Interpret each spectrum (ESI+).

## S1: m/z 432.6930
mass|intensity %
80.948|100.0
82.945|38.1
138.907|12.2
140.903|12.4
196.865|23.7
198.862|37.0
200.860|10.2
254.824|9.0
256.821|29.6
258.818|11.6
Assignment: Likely inorganic or metal-containing ion. Retention time: 70 s.

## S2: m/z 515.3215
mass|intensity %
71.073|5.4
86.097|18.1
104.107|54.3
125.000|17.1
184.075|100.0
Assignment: Fragments with one fitting formula: 104.107 C5H14NO+, 86.097 C5H12N+. Possible markers: 104.107 (choline). Retention time: 1014 s.

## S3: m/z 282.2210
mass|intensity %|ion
69.070|3.0|C5H9+
83.085|3.5|C6H11+
93.056|3.1|
94.065|4.5|C6H8N+
97.101|3.9|C7H13+
106.065|11.5|C7H8N+
111.117|3.1|C8H15+
119.073|3.2|
134.096|33.0|C9H12N+
135.100|4.5|
135.116|2.9|C10H15+
210.127|3.3|C15H16N+ (loss of C5H12)
211.133|3.1|
282.222|100.0|precursor
Assignment: [M+H]+ of C20H27N; best candidate, uncertain: N-phenyl-4-(2,4,4-trimethylpentan-2-yl)aniline, CC(C)(C)CC(C)(C)c1ccc(Nc2ccccc2)cc1. Likely class: Benzene and substituted derivatives. Retention time: 1143 s.
Ranked candidates for C20H27N [M+H]+: N-phenyl-4-(2,4,4-trimethylpentan-2-yl)aniline, CC(C)(C)CC(C)(C)c1ccc(Nc2ccccc2)cc1 0.54; DBDPA, CC(C)(C)c1ccc(Nc2ccc(C(C)(C)C)cc2)cc1 0.10; 4-(2-methylheptan-2-yl)-N-phenylaniline, CCCCCC(C)(C)c1ccc(Nc2ccccc2)cc1 0.06; other 0.30

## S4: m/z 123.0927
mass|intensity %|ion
62.929|5.8|
77.039|7.2|C6H5+ (loss of CH6N2)
79.054|7.5|C6H7+ (loss of CH4N2)
83.060|8.8|C4H7N2+ (loss of C3H4)
106.065|6.7|C7H8N+ (loss of NH3)
107.073|5.2|C7H9N+•
121.088|4.8|
123.092|100.0|
Assignment: C7H11N2+; most likely C7H10N2 as [M+H]+. No structure assigned. Retention time: 1271 s.
Ranked candidates for C7H10N2 [M+H]+: 2,6-diaminotoluene, Cc1c(N)cccc1N 0.11; 2,3-Diaminotoluene, Cc1cccc(N)c1N 0.11; 3,4-Diaminotoluene, Cc1ccc(N)c(N)c1 0.06; 2,4-Diaminotoluene, Cc1ccc(N)cc1N 0.03; other 0.69

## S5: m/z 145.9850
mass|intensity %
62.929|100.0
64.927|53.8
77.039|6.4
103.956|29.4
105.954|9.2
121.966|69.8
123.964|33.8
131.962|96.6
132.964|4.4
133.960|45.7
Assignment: Likely inorganic or metal-containing ion. Retention time: 1616 s.

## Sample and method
Organism: Pseudo-nitzschia multistriata
MS platform: Bruker Daltonics maXis series
Medium: artificial sea water
Material: cell pellet endo-metabolites
Title: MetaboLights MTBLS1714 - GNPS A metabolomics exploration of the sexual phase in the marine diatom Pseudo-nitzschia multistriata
